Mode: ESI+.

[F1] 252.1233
strong (>30%): 196.0605 [C9H10NO4+ loss of C4H8] 224.0919 [C11H14NO4+ loss of C2H4] 252.1233 [precursor]
weak (<5%): 178.0500 202.1675 234.1572
Interpretation: [M+H]+ of C13H17NO4, probably CCOC(=O)c1cc(C(=O)OCC)c(C)nc1C. It comes off at 547 s.
Possible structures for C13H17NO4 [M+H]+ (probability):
CCOC(=O)c1cc(C(=O)OCC)c(C)nc1C 73%
diethyl 2-ethylpyridine-3,5-dicarboxylate, CCOC(=O)c1cnc(CC)c(C(=O)OCC)c1 8%
none of these 19%

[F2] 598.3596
strong (>30%): 183.1018 [C10H15O3+]
medium (5-30%): 85.0649 [C5H9O+] 95.0856 [C7H11+] 99.0441 [C5H7O2+] 109.0649 [C7H9O+] 121.1013 123.0805 125.0598 137.0962 149.0963 153.0912 165.0912 167.1068 349.2017
Interpretation: Tentative composition C26H57NNaO10S+. Another ion of the same compound would help confirm this. It comes off at 556 s.

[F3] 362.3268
strong (>30%): 362.3274 [precursor]
medium (5-30%): 95.0856 [C7H11+] 97.0649 [C6H9O+] 99.0442 [C5H7O2+] 102.0915 [C5H12NO+] 120.1020 [C5H14NO2+] 123.0805 125.0962 139.0755 141.0911 [C8H13O2+] 183.1019 295.1906 309.1495 327.1619
Interpretation: Tentative composition C20H44NO4+. It comes off at 557 s.

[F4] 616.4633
strong (>30%): 117.0911 [C6H13O2+] 175.1330 [C9H19O3+]
medium (5-30%): 85.0649 [C5H9O+] 95.0492 [C6H7O+] 97.0649 [C6H9O+] 99.0441 [C5H7O2+] 99.0805 [C6H11O+] 109.0649 [C7H9O+] 115.0754 [C6H11O2+] 123.0805 165.0912 167.1069 183.1017 [C10H15O3+] 233.1747 [C12H25O4+]
Interpretation: [M+NH4]+ of C30H62O11; best candidate, uncertain: PPG (10), CC(O)COC(C)COC(C)COC(C)COC(C)COC(C)COC(C)COC(C)COC(C)COC(C)CO. It comes off at 559 s.
Possible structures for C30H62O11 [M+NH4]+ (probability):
PPG (10), CC(O)COC(C)COC(C)COC(C)COC(C)COC(C)COC(C)COC(C)COC(C)COC(C)CO 65%
CC(O)COC(C)COC(C)COC(C)COC(C)COCC(C)OCC(C)OCC(C)OCC(C)OCC(C)O 7%
none of these 28%

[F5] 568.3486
strong (>30%): 85.0649 [C5H9O+] 99.0441 [C5H7O2+] 109.0649 [C7H9O+] 165.0911 167.1068 183.1017 [C10H15O3+] 209.1172 [C12H17O3+] 267.1592 [C15H23O4+] 351.2171 [C20H31O5+]
medium (5-30%): 123.0804 125.0598 149.0963 153.0912 249.1485 [C15H21O3+]
Interpretation: C30H50NO9+; most likely C30H46O9 as [M+NH4]+. No structure assigned. It comes off at 560 s.

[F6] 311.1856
strong (>30%): 209.1173 [C12H17O3+] 237.1123 [C13H17O4+ loss of C4H10O]
medium (5-30%): 95.0856 [C7H11+] 103.0754 [C5H11O2+] 111.0805 [C7H11O+] 119.0492 [C8H7O+] 125.0962 151.1118 [C10H15O+] 189.1275 [C13H17O+] 199.0732 207.1380 [C13H19O2+] 255.1228 [C13H19O5+ loss of C4H8] 275.2009 293.2115
Interpretation: Tentative composition C17H27O5+. A better scan would help confirm this. It comes off at 563 s.

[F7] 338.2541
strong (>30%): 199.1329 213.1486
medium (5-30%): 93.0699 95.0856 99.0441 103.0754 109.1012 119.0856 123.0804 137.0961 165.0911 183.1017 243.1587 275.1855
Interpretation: C16H36NO6+; most likely C16H32O6 as [M+NH4]+. No structure assigned. Some main peaks are unassigned, so the spectrum may be mixed. It comes off at 563 s.

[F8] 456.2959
strong (>30%): 99.0441 [C5H7O2+] 165.0912 167.1068 183.1017 [C10H15O3+]
medium (5-30%): 93.0699 [C7H9+] 95.0856 [C7H11+] 107.0856 [C8H11+] 109.0649 [C7H9O+] 111.0805 [C7H11O+] 123.0805 141.0911 [C8H13O2+] 153.0912 403.2855 421.2962
Interpretation: C24H42NO7+; most likely C24H38O7 as [M+NH4]+. No structure assigned. It comes off at 565 s.

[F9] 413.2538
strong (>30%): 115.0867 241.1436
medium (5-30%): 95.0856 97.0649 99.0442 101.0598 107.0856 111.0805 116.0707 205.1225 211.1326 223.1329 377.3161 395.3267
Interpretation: Composition C22H37O7+; not identified further. A better scan would help confirm this. Some main peaks are unassigned, so the spectrum may be mixed. It comes off at 569 s.

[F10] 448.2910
strong (>30%): 139.0754 157.0861 [C8H13O3+] 199.1329 [C11H19O3+] 311.1855 355.2118 [C19H31O6+ loss of C3H11NO2]
medium (5-30%): 93.0699 [C7H9+] 97.0648 [C6H9O+] 99.0441 [C5H7O2+] 109.1012 [C8H13+] 111.0805 [C7H11O+] 121.0648 155.1068 [C9H15O2+] 173.1174 [C9H17O3+] 183.1017 [C10H15O3+]
Interpretation: C22H42NO8+; most likely C22H38O8 as [M+NH4]+. No structure assigned. It comes off at 571 s.

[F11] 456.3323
strong (>30%): 95.0856 [C7H11+] 99.0441 [C5H7O2+] 107.0856 [C8H11+] 111.0805 [C7H11O+] 121.1013 133.1012 153.0911 167.1069 171.1016 [C9H15O3+] 183.1018 [C10H15O3+] 263.1643 385.2747 [C25H37O3+ loss of H9NO3] 403.2862 421.2976
Interpretation: C25H46NO6+; most likely C25H42O6 as [M+NH4]+. No structure assigned. It comes off at 571 s.
Possible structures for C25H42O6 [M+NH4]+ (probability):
Herboxidiene, COC(C(C)O)C(C)C1OC1(C)CC(C)C=CC=C(C)C1OC(CC(=O)O)CCC1C 10%
none of these 90%

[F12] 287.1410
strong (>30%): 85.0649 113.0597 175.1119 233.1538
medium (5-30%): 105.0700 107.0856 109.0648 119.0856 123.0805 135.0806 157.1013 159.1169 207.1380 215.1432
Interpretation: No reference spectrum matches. Candidate ion formulas, none certain: C14H24O4P+ (score 0.48, explains 89%); C15H24ClO3+ (score 0.11, explains 100%). Small ions: 159.1169 C12H15+, 157.1013 C12H13+, 119.0856 C9H11+, 113.0597 C6H9O2+, 109.0648 C7H9O+, 107.0856 C8H11+, 105.0700 C8H9+, 85.0649 C5H9O+. It comes off at 572 s.

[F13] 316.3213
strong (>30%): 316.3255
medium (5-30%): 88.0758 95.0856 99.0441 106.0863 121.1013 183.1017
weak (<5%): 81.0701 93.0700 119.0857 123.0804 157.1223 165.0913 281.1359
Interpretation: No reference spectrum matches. Candidate ion formulas, none certain: C19H42NO2+ (score 0.34, explains 73%). Small ions: 106.0863 C4H12NO2+, 99.0441 C5H7O2+, 95.0856 C7H11+, 93.0700 C7H9+, 88.0758 C4H10NO+, 81.0701 C6H9+. It comes off at 577 s.

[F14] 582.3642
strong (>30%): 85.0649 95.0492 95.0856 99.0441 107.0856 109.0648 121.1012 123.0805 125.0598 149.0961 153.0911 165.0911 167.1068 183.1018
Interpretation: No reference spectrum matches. Candidate ion formulas, none certain: C31H52NO9+ (score 0.86, explains 100%). Assuming C31H52NO9+: fragments: 183.1018 C10H15O3+, 109.0648 C7H9O+, 107.0856 C8H11+, 99.0441 C5H7O2+, 95.0856 C7H11+, 95.0492 C6H7O+, 85.0649 C5H9O+. It comes off at 577 s.

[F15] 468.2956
strong (>30%): 85.0649 [C5H9O+] 95.0855 [C7H11+] 99.0441 [C5H7O2+] 107.0856 [C8H11+] 109.0649 [C7H9O+] 123.0805 149.0962 153.0911 165.0911 167.1068 183.1017 [C10H15O3+] 223.1328 [C13H19O3+] 415.2472 [C25H35O5+ loss of 2 H2O + NH3] 433.2589 [C25H37O6+ loss of H2O + NH3]
Interpretation: C25H42NO7+; most likely C25H38O7 as [M+NH4]+. No structure assigned. It comes off at 578 s.

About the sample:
Source given for the study: environmental samples
Mass spectrometer: Q Exactive
Study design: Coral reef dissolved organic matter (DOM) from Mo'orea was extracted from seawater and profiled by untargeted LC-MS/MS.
Material: seawater DOM (PPL extract)
Method: Q Exactive LC-MS/MS, PPL extract
Setting: coral reef, Mo'orea
Title: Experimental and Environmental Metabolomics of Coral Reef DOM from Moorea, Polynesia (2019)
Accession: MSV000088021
